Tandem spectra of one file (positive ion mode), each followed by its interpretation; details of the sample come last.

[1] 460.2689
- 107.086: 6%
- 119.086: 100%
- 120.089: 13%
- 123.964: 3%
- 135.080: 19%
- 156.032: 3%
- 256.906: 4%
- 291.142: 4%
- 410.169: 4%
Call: Ion formula probably C27H34N5O2+. A better scan would help confirm this. (p = 0.68). It comes off at 4.6 min.
Assigned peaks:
  107.086 = C8H11+
  119.086 = C9H11+
  135.080 = C9H11O+

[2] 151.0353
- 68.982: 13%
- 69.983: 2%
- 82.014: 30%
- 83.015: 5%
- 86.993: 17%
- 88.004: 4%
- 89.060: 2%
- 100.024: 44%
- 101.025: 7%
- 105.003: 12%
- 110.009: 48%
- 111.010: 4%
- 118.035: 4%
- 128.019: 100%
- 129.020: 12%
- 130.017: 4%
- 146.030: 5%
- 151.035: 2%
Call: Reads as magnesium adduct ion (MgC5H7N2O2+). (p = 0.79). It comes off at 4.6 min.

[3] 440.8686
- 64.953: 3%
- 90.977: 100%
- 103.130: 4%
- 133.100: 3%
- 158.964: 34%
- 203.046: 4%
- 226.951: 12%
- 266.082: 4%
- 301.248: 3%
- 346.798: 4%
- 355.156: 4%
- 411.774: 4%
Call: Likely inorganic or metal-containing ion. (p = 0.80). It comes off at 4.7 min.

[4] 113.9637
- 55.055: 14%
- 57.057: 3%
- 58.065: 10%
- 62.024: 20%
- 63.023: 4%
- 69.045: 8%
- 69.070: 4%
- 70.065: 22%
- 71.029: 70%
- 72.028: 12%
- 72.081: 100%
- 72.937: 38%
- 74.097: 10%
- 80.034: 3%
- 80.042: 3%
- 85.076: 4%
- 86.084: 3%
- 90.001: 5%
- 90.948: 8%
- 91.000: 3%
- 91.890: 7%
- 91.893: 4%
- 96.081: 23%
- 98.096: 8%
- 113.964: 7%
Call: No formula scored well. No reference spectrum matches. It comes off at 4.6 min.

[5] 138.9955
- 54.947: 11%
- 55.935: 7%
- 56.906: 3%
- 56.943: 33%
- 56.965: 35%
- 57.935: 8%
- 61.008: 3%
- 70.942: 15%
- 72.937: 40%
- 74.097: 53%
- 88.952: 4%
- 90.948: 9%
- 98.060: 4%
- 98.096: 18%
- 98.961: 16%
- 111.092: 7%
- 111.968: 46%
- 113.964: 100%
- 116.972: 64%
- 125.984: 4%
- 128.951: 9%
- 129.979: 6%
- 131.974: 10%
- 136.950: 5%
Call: Likely inorganic or metal-containing ion. (p = 0.80). It comes off at 4.6 min.

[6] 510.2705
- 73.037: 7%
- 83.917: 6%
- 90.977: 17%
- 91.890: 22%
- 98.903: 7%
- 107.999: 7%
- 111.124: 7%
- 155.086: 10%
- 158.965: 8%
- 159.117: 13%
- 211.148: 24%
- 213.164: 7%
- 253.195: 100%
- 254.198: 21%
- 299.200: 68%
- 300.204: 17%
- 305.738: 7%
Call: Low-mass fragments fit 159.117 C12H15+, 155.086 C12H11+. No formula scored well. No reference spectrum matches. It comes off at 4.5 min.

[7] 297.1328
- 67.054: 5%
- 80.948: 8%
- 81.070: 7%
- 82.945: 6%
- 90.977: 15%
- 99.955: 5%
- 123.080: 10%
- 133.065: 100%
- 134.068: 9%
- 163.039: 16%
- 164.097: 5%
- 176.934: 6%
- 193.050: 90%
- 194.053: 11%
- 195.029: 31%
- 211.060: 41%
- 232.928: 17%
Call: Ranked ion formulas (unconfirmed): C15H21O6+ (score 0.69, explains 62%). The first would be C15H20O6 as [M+H]+. If C15H21O6+: main product ions: 211.060 C10H11O5+, 195.029 C9H7O5+, 193.050 C10H9O4+, 163.039 C9H7O3+, 133.065 C9H9O+, 123.080 C8H11O+, 81.070 C6H9+, 67.054 C5H7+. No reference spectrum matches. It comes off at 4.5 min.

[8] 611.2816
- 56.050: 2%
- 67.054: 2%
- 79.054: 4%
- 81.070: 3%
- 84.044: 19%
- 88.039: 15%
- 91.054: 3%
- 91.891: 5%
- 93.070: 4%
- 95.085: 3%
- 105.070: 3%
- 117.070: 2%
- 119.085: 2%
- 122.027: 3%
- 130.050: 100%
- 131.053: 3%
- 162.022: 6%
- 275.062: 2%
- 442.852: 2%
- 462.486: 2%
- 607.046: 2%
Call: Low-mass fragments fit 130.050 C5H8NO3+, 88.039 C3H6NO2+, 84.044 C4H6NO+. Often a marker: 84.044 (glutamate or glutamine fragment); isomers are possible. Ranked ion formulas (unconfirmed): C29H43N2O12+ (score 0.09, explains 79%). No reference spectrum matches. It comes off at 4.6 min.

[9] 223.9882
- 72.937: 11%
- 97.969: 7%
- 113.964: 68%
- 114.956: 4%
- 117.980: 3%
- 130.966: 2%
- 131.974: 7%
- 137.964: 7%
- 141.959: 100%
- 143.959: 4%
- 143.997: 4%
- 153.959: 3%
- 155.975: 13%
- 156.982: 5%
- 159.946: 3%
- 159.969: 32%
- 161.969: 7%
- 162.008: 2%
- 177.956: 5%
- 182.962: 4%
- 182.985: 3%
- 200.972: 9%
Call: Likely inorganic or metal-containing ion. (p = 0.80). It comes off at 4.7 min.

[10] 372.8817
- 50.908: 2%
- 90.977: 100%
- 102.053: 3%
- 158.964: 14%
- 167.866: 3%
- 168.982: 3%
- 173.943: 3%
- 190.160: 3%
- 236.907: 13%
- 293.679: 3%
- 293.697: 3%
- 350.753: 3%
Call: Likely inorganic or metal-containing ion. (p = 0.80). It comes off at 4.6 min.

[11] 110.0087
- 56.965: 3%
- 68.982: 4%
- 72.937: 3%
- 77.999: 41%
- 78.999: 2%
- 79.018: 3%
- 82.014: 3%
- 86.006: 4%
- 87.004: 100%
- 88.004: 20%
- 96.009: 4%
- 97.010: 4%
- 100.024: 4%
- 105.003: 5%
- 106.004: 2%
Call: Reads as magnesium adduct ion (MgC3H4NO2+). (p = 0.94). It comes off at 4.5 min.

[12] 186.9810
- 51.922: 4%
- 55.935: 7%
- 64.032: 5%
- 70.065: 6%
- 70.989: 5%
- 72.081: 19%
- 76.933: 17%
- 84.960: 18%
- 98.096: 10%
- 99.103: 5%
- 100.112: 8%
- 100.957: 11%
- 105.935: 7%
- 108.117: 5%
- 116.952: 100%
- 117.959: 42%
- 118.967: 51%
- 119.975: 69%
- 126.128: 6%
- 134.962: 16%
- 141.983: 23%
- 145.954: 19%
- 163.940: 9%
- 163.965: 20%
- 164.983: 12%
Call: Likely inorganic or metal-containing ion. (p = 0.80). It comes off at 4.6 min.

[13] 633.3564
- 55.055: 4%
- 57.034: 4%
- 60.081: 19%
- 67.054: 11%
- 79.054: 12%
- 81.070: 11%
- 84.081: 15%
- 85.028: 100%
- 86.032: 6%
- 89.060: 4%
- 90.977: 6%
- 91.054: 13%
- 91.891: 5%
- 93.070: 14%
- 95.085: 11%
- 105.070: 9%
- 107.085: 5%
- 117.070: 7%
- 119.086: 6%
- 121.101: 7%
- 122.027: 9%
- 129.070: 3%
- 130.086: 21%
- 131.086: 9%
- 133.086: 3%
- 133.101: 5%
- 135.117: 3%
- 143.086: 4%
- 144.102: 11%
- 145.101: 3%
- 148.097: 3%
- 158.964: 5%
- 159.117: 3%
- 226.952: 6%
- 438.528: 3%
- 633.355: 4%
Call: Ranked ion formulas (unconfirmed): C34H53N2O7S+ (score 0.59, explains 90%). If C34H53N2O7S+: peaks explained: 144.102 C7H14NO2+, 143.086 C11H11+, 133.101 C10H13+, 131.086 C10H11+, 130.086 C6H12NO2+, 122.027 C3H8NO2S+, 121.101 C9H13+, 119.086 C9H11+, 117.070 C9H9+, 107.085 C8H11+, 105.070 C8H9+, 95.085 C7H11+, 93.070 C7H9+, 91.054 C7H7+, 85.028 C4H5O2+, 84.081 C5H10N+, 81.070 C6H9+, 79.054 C6H7+, 67.054 C5H7+, 60.081 C3H10N+. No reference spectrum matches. It comes off at 4.7 min.

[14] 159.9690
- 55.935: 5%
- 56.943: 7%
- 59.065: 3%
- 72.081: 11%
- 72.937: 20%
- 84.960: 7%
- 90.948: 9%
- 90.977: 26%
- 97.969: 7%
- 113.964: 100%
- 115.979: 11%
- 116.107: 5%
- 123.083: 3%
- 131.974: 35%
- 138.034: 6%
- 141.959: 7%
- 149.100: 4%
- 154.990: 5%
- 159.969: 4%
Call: Likely inorganic or metal-containing ion. (p = 0.80). It comes off at 4.5 min.

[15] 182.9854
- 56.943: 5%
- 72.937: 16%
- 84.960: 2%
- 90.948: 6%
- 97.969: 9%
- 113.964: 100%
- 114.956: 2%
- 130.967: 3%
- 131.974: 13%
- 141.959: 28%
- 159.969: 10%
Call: Likely inorganic or metal-containing ion. (p = 0.80). It comes off at 4.5 min.

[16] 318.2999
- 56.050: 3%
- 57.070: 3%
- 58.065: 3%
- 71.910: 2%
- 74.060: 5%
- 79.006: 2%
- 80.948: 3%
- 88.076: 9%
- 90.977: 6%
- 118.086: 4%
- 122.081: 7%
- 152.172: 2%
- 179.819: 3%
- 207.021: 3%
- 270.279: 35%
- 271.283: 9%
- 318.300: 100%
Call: [M+H]+ of C18H39NO3; a weak lead is N,N-bis(2-hydroxyethyl)tetradecan-1-amine oxide, CCCCCCCCCCCCCC[N+]([O-])(CCO)CCO or something close to it. Class: Organonitrogen compounds. (p = 0.69). It comes off at 4.7 min.
Ranked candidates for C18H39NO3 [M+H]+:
  N,N-bis(2-hydroxyethyl)tetradecan-1-amine oxide, CCCCCCCCCCCCCC[N+]([O-])(CCO)CCO 69%
  none of these 31%
Assigned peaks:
  56.050 = C3H6N+
  57.070 = C4H9+
  58.065 = C3H8N+
  74.060 = C3H8NO+
  88.076 = C4H10NO+
  118.086 = C5H12NO2+
  122.081 = C4H12NO3+
  270.279 = C17H36NO+ loss of CH4O2
  318.300 = C18H40NO3+ precursor

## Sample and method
Source: Mus sp.
Instrument: Q Exactive
Preparation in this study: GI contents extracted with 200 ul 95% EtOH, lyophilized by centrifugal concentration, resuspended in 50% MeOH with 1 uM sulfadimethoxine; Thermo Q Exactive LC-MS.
This injection: material: large intestine lumen contents
Project: Mice GI lumen contents
MassIVE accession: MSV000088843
